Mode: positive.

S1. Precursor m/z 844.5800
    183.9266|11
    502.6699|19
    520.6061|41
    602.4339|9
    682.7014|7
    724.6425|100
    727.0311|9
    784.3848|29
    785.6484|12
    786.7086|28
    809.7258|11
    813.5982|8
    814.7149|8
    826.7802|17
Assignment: Ion formula probably C49H83NO8P+. This scan alone may not settle the call. Some main peaks are unassigned, so the spectrum may be mixed. RT 14.3 min.

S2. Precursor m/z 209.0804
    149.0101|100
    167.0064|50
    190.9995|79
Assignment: Ion formula probably C11H13O4+. This scan alone may not settle the call. Some main peaks are unassigned, so the spectrum may be mixed. RT 14.4 min.

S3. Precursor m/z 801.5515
    184.0302|9
    203.0910|7 [C9H15O5+]
    219.1102|100
    547.3900|2
    560.1923|2
    618.4277|2
    728.4316|7
    740.7443|2
    741.4973|11 [C47H67NO6+•]
    742.4802|12 [C45H64N3O6+]
    743.5740|2
    782.7673|5
    783.8429|22
    784.6352|22
Assignment: Likely formula C48H69N3O6 ([M+NH4]+, ion C48H73N4O6+). Likely class: Benzene and substituted derivatives. This ion alone may not settle the call. RT 14.4 min.

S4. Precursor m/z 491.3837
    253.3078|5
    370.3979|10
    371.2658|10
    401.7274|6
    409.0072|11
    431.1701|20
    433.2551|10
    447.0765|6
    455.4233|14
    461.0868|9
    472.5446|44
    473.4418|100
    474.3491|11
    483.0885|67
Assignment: Ion formula probably C29H51N2O4+. This scan alone may not settle the call. Some main peaks are unassigned, so the spectrum may be mixed. RT 14.5 min.

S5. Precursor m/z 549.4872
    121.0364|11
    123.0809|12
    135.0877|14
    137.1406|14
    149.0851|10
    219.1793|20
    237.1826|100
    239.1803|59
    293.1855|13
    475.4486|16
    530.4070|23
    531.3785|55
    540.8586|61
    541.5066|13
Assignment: The ion is C35H65O4+. This scan alone may not settle the call. RT 14.8 min.

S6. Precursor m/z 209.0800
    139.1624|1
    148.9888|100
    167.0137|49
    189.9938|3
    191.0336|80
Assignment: Ion formula probably C11H13O4+. This scan alone may not settle the call. Some main peaks are unassigned, so the spectrum may be mixed. RT 14.9 min.

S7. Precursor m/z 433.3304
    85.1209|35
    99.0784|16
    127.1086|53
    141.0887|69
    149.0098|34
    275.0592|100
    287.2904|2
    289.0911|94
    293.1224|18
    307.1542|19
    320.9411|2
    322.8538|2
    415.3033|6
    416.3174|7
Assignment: Ion formula probably C27H45O4+. This scan alone may not settle the call. Some main peaks are unassigned, so the spectrum may be mixed. RT 15.1 min.

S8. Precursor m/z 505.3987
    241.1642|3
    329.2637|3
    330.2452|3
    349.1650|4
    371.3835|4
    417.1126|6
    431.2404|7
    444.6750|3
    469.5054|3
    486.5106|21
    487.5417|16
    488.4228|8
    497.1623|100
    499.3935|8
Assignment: Ion formula probably C30H53N2O4+. This scan alone may not settle the call. Some main peaks are unassigned, so the spectrum may be mixed. RT 15.1 min.

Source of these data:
Species: Homo sapiens
Instrument: LTQ Velos ETD
Material: blood plasma
Clinical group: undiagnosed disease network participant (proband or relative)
Method: LC-MS/MS lipidomics positive mode
Title: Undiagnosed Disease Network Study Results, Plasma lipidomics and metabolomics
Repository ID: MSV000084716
